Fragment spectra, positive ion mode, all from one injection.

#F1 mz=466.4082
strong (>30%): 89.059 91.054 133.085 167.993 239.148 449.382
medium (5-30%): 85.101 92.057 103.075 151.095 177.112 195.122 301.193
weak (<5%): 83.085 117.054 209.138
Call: Precursor loses NH3 to 449.382. By mass alone: 133.085 C6H13O3+, 103.075 C5H11O2+, 91.054 C7H7+, 89.059 C4H9O2+, 85.101 C6H13+. Commonly read as 133.085 (polyethylene glycol unit), 91.054 (benzyl or tropylium), 89.059 (polyethylene glycol unit), though other structures fit. No formula scored well. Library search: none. RT 11.2 min.

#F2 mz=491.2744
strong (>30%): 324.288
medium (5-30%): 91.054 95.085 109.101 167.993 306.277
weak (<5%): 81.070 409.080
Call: By mass alone: 109.101 C8H13+, 95.085 C7H11+, 91.054 C7H7+. No formula scored well. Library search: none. RT 11.4 min.

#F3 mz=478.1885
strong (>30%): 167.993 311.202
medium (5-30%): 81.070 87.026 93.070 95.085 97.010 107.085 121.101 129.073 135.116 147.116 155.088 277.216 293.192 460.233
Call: By mass alone: 135.116 C10H15+, 107.085 C8H11+, 95.085 C7H11+, 93.070 C7H9+, 81.070 C6H9+. No formula scored well. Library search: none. RT 11.5 min.

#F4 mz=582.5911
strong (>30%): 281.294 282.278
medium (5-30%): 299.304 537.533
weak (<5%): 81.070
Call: Precursor loses C2H7N to 537.533. Tentatively N-[2-(hexadecanoylamino)ethyl]octadecanamide, CCCCCCCCCCCCCCCCCC(=O)NCCNC(=O)CCCCCCCCCCCCCCC or a related isomer (C36H72N2O2, [M+NH4]+). Confidence 0.64. RT 11.5 min.
Candidates for C36H72N2O2 [M+NH4]+, with the chance of each: 0.64 N-[2-(hexadecanoylamino)ethyl]octadecanamide, CCCCCCCCCCCCCCCCCC(=O)NCCNC(=O)CCCCCCCCCCCCCCC; 0.36 not listed

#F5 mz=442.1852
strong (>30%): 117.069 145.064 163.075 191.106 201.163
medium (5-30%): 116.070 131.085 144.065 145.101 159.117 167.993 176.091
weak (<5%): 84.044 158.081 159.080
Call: By mass alone: 159.117 C12H15+, 145.101 C11H13+, 144.065 C6H10NO3+, 131.085 C10H11+, 117.069 C9H9+. Tentative formulas, best first: C24H28NO7+ (92% of fragment height). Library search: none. RT 11.6 min.

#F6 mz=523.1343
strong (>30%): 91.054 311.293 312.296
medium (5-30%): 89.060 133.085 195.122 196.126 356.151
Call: By mass alone: 91.054 C7H7+, 89.060 C4H9O2+. Commonly read as 91.054 (benzyl or tropylium), though other structures fit. No formula scored well. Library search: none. RT 11.9 min.

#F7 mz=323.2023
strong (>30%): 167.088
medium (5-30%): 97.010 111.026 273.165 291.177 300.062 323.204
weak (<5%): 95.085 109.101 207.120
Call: Precursor loses CH4O to 291.177. Tentative formulas, best first: C19H31O2S+ (80% of fragment height). Top candidate: [M+H]+ of C19H30O2S. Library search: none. RT 12.0 min.

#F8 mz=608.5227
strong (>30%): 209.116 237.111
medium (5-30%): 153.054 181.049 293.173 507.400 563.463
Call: Tentative composition C37H70NO5+. Confidence 0.59. RT 12.0 min.

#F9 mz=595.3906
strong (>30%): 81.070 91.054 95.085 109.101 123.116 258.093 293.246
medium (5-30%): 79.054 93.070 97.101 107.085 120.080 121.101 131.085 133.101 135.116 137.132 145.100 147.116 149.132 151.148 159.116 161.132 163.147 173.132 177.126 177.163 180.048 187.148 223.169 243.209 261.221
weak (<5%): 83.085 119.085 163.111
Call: By mass alone: 123.116 C9H15+, 109.101 C8H13+, 95.085 C7H11+, 91.054 C7H7+, 81.070 C6H9+. Commonly read as 91.054 (benzyl or tropylium), though other structures fit. Tentative formulas, best first: C32H55N2O8+ (94% of fragment height). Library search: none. RT 12.1 min.

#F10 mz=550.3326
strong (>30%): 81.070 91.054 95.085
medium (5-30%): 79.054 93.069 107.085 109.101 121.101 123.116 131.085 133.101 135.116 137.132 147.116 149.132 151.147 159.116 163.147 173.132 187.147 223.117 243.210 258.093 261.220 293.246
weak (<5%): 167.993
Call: By mass alone: 123.116 C9H15+, 109.101 C8H13+, 95.085 C7H11+, 91.054 C7H7+, 81.070 C6H9+. Commonly read as 91.054 (benzyl or tropylium), though other structures fit. Tentative formulas, best first: C28H49NNaO8+ (100% of fragment height); C30H48NO8+ (95% of fragment height). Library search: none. RT 12.1 min.

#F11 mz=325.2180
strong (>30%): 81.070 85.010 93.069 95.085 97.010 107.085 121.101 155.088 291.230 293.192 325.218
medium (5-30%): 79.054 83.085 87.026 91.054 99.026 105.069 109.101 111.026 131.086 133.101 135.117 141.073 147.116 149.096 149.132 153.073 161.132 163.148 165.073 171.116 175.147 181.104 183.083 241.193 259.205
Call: Precursor loses CH4O to 293.192, H2S to 291.230. By mass alone: 121.101 C9H13+, 107.085 C8H11+, 95.085 C7H11+, 93.069 C7H9+, 81.070 C6H9+. Tentative formulas, best first: C19H33O2S+ (100% of fragment height). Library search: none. RT 12.1 min.

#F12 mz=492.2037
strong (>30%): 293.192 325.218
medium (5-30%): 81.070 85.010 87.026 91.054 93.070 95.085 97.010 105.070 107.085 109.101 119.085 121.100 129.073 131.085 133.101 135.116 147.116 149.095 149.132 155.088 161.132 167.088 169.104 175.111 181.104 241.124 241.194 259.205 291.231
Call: By mass alone: 121.100 C9H13+, 107.085 C8H11+, 95.085 C7H11+, 93.070 C7H9+, 81.070 C6H9+. Tentative formulas, best first: C25H34NO7S+ (100% of fragment height). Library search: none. RT 12.1 min.

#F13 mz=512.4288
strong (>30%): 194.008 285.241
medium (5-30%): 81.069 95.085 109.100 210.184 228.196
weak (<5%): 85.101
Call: Tentative composition C30H58NO5+. Class: Glycerolipids. Confidence 0.81. RT 12.2 min.

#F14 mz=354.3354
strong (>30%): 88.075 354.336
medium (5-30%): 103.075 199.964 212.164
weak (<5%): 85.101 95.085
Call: Ion C22H44NO2+, likely [M+H]+ of C22H43NO2; structure open. Confidence 0.87. RT 12.2 min.
Candidates for C22H43NO2 [M+H]+, with the chance of each: 0.27 1-morpholin-4-yloctadecan-1-one, CCCCCCCCCCCCCCCCCC(=O)N1CCOCC1; 0.73 not listed

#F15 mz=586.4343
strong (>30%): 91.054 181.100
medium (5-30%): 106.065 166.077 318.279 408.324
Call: By mass alone: 106.065 C7H8N+, 91.054 C7H7+. Commonly read as 91.054 (benzyl or tropylium), though other structures fit. Tentative formulas, best first: C38H56N3O2+ (98% of fragment height). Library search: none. RT 12.3 min.

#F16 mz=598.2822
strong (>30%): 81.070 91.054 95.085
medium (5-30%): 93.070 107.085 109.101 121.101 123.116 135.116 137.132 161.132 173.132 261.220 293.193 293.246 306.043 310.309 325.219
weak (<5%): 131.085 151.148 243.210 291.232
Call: Tentative composition C29H44NO12+. Confidence 0.69. RT 12.4 min.

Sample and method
Source given for the study: environmental samples
Instrument: Q Exactive
Sample: setting: Amazon rain-forest soil; method: C18 reverse phase, positive mode, Q Exactive; material: soil dissolved organic matter; extract: solid phase extraction (PPL), methanol
Title: Soil DOM
